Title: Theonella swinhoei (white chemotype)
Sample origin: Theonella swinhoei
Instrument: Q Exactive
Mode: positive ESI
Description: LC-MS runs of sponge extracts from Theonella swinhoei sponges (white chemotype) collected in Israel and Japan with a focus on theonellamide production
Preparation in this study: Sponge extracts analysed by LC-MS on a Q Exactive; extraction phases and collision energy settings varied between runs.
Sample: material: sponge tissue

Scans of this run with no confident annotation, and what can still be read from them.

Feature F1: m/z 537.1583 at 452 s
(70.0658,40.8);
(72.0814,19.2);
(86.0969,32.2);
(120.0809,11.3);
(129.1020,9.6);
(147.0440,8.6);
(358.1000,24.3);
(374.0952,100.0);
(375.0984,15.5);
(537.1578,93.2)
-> Small ions: 120.0809 C8H10N+, 86.0969 C5H12N+, 72.0814 C4H10N+, 70.0658 C4H8N+. Often a marker: 86.0969 (leucine or isoleucine immonium), 70.0658 (proline immonium); isomers are possible.

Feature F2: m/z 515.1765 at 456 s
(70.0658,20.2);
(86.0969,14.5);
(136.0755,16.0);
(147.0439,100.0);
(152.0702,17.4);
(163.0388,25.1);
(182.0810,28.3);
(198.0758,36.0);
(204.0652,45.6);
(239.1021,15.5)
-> Small ions: 86.0969 C5H12N+, 70.0658 C4H8N+. Often a marker: 70.0658 (proline immonium); isomers are possible.

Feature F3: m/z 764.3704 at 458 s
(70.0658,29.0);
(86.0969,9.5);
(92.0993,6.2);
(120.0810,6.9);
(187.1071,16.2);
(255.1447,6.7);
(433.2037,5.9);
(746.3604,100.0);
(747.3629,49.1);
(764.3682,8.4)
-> Small ions: 120.0810 C8H10N+, 86.0969 C5H12N+, 70.0658 C4H8N+. Often a marker: 70.0658 (proline immonium); isomers are possible.

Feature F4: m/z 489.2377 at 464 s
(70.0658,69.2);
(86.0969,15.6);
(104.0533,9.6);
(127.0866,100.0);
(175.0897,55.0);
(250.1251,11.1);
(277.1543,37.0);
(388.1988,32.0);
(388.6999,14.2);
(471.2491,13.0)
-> Small ions: 86.0969 C5H12N+, 70.0658 C4H8N+. Often a marker: 86.0969 (leucine or isoleucine immonium), 70.0658 (proline immonium); isomers are possible.

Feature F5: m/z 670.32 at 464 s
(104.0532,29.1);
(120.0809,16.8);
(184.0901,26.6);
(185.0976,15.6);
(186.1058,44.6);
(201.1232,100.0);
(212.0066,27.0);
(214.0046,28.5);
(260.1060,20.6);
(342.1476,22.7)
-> Small ions: 120.0809 C8H10N+. Often a marker: 120.0809 (phenylalanine immonium); isomers are possible.

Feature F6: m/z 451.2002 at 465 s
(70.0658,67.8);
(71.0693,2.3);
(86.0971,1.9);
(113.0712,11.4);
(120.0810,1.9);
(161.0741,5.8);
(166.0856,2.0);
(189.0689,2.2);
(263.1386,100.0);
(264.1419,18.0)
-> Small ions: 113.0712 C5H9N2O+, 70.0658 C4H8N+. Often a marker: 70.0658 (proline immonium); isomers are possible.

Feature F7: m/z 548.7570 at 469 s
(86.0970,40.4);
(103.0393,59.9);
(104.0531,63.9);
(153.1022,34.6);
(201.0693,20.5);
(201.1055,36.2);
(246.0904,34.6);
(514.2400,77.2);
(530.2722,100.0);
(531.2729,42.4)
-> Small ions: 103.0393 C4H7O3+, 86.0970 C5H12N+. Often a marker: 86.0970 (leucine or isoleucine immonium); isomers are possible.

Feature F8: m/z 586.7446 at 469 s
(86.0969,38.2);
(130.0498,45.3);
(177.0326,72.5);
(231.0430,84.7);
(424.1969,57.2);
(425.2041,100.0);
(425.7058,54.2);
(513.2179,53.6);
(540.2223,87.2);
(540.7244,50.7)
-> Small ions: 130.0498 C5H8NO3+, 86.0969 C5H12N+. Often a marker: 86.0969 (leucine or isoleucine immonium); isomers are possible.

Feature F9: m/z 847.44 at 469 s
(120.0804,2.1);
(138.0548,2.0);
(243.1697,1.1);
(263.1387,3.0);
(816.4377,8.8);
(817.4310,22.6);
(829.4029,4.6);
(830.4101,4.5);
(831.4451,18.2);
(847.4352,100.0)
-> Small ions: 120.0804 C8H10N+.

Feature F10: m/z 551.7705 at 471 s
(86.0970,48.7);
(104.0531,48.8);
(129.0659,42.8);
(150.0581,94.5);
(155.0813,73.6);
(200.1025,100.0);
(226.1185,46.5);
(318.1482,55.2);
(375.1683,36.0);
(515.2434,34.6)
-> Small ions: 129.0659 C5H9N2O2+, 86.0970 C5H12N+. Often a marker: 86.0970 (leucine or isoleucine immonium); isomers are possible.

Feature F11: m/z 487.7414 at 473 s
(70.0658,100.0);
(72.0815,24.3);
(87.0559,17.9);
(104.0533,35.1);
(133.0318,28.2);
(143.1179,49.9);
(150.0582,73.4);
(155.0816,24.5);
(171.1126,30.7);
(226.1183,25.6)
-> Small ions: 87.0559 C3H7N2O+, 72.0815 C4H10N+, 70.0658 C4H8N+. Often a marker: 70.0658 (proline immonium); isomers are possible.

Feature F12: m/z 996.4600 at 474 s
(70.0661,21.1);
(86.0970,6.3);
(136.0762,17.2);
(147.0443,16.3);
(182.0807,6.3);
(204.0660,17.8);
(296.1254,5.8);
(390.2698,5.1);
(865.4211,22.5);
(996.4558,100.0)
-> Small ions: 136.0762 C8H10NO+, 86.0970 C5H12N+. Often a marker: 136.0762 (tyrosine immonium), 86.0970 (leucine or isoleucine immonium); isomers are possible.

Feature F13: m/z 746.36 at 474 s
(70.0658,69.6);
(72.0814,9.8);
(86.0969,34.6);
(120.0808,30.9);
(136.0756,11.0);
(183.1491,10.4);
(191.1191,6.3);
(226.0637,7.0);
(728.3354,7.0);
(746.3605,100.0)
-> Small ions: 120.0808 C8H10N+, 86.0969 C5H12N+, 72.0814 C4H10N+, 70.0658 C4H8N+. Often a marker: 120.0808 (phenylalanine immonium), 86.0969 (leucine or isoleucine immonium), 70.0658 (proline immonium); isomers are possible.

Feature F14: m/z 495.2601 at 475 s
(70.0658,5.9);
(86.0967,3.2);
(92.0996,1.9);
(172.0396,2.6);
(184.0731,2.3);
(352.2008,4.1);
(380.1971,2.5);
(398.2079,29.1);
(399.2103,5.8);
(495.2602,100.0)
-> Small ions: 86.0967 C5H12N+, 70.0658 C4H8N+. Often a marker: 70.0658 (proline immonium); isomers are possible.

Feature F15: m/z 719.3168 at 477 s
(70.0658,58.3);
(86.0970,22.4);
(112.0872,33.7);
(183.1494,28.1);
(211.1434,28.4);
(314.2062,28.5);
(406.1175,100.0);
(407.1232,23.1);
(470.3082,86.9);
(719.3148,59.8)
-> Small ions: 112.0872 C5H10N3+, 86.0970 C5H12N+, 70.0658 C4H8N+. Often a marker: 86.0970 (leucine or isoleucine immonium), 70.0658 (proline immonium); isomers are possible.

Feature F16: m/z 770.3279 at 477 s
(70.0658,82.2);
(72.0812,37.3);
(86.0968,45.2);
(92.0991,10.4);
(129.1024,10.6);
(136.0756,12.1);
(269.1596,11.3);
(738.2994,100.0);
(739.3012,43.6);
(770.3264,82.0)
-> Small ions: 129.1024 C6H13N2O+, 86.0968 C5H12N+, 72.0812 C4H10N+, 70.0658 C4H8N+. Often a marker: 86.0968 (leucine or isoleucine immonium), 70.0658 (proline immonium); isomers are possible.

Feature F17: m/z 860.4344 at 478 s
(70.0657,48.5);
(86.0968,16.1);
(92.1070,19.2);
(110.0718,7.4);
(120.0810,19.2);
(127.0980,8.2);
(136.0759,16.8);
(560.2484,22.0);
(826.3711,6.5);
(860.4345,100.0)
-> Small ions: 136.0759 C8H10NO+, 127.0980 C5H11N4+, 120.0810 C8H10N+, 86.0968 C5H12N+, 70.0657 C4H8N+. Often a marker: 136.0759 (tyrosine immonium), 120.0810 (phenylalanine immonium), 86.0968 (leucine or isoleucine immonium); isomers are possible.

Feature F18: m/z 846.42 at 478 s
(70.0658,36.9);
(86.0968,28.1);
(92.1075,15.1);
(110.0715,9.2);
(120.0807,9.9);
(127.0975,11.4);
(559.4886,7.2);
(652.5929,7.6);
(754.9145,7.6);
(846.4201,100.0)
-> Small ions: 120.0807 C8H10N+, 110.0715 C5H8N3+, 86.0968 C5H12N+, 70.0658 C4H8N+. Often a marker: 120.0807 (phenylalanine immonium), 110.0715 (histidine immonium), 86.0968 (leucine or isoleucine immonium); isomers are possible.

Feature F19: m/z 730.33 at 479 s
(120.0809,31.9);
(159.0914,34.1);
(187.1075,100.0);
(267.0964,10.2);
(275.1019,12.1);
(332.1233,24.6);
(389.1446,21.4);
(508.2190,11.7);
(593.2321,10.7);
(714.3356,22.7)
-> Small ions: 159.0914 C10H11N2+, 120.0809 C8H10N+. Often a marker: 159.0914 (tryptophan immonium), 120.0809 (phenylalanine immonium); isomers are possible.

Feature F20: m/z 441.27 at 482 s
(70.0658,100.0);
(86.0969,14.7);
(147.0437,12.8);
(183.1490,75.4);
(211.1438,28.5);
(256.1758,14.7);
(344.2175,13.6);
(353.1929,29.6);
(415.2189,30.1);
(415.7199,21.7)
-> Small ions: 86.0969 C5H12N+, 70.0658 C4H8N+. Often a marker: 70.0658 (proline immonium); isomers are possible.

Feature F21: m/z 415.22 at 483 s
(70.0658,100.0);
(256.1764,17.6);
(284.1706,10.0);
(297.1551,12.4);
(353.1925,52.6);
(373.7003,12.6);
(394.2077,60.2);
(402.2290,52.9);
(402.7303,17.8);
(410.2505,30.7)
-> Small ions: 70.0658 C4H8N+. Often a marker: 70.0658 (proline immonium); isomers are possible.

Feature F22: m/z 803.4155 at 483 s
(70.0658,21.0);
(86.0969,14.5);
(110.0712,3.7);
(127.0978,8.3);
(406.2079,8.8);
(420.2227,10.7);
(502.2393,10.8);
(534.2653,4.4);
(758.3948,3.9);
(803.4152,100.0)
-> Small ions: 127.0978 C5H11N4+, 110.0712 C5H8N3+, 86.0969 C5H12N+, 70.0658 C4H8N+. Often a marker: 110.0712 (histidine immonium), 86.0969 (leucine or isoleucine immonium), 70.0658 (proline immonium); isomers are possible.

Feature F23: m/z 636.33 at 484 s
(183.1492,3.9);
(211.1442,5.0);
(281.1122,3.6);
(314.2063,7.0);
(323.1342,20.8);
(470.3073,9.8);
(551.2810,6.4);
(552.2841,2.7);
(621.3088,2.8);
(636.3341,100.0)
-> Not annotated.

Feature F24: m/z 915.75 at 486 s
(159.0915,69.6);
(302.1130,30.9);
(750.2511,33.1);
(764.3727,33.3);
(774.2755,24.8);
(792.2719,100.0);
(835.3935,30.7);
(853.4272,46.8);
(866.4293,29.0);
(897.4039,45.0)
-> Small ions: 159.0915 C10H11N2+. Often a marker: 159.0915 (tryptophan immonium); isomers are possible.

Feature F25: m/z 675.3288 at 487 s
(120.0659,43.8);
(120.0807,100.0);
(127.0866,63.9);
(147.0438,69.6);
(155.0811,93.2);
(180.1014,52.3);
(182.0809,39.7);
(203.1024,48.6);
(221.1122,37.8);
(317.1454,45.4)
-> Small ions: 120.0807 C8H10N+, 120.0659 C4H10NO3+. Often a marker: 120.0807 (phenylalanine immonium); isomers are possible.

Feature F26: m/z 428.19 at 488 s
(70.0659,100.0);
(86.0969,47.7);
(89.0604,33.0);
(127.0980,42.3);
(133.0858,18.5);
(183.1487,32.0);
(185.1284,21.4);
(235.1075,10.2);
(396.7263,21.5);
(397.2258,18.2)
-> Small ions: 127.0980 C5H11N4+, 89.0604 C4H9O2+, 86.0969 C5H12N+, 70.0659 C4H8N+. Often a marker: 89.0604 (polyethylene glycol unit), 86.0969 (leucine or isoleucine immonium), 70.0659 (proline immonium); isomers are possible.

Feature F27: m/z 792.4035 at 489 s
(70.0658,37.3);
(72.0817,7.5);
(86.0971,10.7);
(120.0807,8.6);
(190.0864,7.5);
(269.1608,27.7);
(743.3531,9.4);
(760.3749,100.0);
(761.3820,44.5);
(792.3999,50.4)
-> Small ions: 120.0807 C8H10N+, 86.0971 C5H12N+, 70.0658 C4H8N+. Often a marker: 70.0658 (proline immonium); isomers are possible.

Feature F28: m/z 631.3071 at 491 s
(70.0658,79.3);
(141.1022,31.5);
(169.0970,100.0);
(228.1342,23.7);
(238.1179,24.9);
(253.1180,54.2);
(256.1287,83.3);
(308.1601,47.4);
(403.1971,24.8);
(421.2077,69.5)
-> Small ions: 70.0658 C4H8N+. Often a marker: 70.0658 (proline immonium); isomers are possible.

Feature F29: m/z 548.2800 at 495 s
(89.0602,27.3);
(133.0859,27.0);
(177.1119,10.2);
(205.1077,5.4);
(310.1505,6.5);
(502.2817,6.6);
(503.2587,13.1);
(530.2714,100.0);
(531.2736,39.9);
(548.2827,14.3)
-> Small ions: 89.0602 C4H9O2+. Often a marker: 89.0602 (polyethylene glycol unit); isomers are possible.

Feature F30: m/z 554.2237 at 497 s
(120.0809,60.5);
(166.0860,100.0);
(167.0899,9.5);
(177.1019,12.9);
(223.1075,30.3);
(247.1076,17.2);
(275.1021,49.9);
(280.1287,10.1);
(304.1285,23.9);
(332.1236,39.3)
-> Small ions: 120.0809 C8H10N+. Often a marker: 120.0809 (phenylalanine immonium); isomers are possible.

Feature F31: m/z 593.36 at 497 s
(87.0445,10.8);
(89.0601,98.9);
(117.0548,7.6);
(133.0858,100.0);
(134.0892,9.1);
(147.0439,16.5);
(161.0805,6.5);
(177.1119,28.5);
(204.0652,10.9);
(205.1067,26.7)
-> Small ions: 117.0548 C5H9O3+, 89.0601 C4H9O2+, 87.0445 C4H7O2+. Often a marker: 89.0601 (polyethylene glycol unit); isomers are possible.

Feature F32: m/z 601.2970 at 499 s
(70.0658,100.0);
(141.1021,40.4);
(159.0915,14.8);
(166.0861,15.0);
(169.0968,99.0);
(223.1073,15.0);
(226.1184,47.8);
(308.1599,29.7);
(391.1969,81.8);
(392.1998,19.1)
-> Small ions: 159.0915 C10H11N2+, 70.0658 C4H8N+. Often a marker: 70.0658 (proline immonium); isomers are possible.

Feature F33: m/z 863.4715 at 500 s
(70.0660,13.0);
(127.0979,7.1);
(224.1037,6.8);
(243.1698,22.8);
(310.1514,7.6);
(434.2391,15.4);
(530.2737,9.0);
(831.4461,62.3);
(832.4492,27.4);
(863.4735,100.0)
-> Small ions: 127.0979 C5H11N4+, 70.0660 C4H8N+. Often a marker: 70.0660 (proline immonium); isomers are possible.

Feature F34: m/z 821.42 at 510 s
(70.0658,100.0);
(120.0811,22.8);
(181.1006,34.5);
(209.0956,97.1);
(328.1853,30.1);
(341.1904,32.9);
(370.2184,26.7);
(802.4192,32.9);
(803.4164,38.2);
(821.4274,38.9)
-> Small ions: 120.0811 C8H10N+, 70.0658 C4H8N+. Often a marker: 120.0811 (phenylalanine immonium), 70.0658 (proline immonium); isomers are possible.
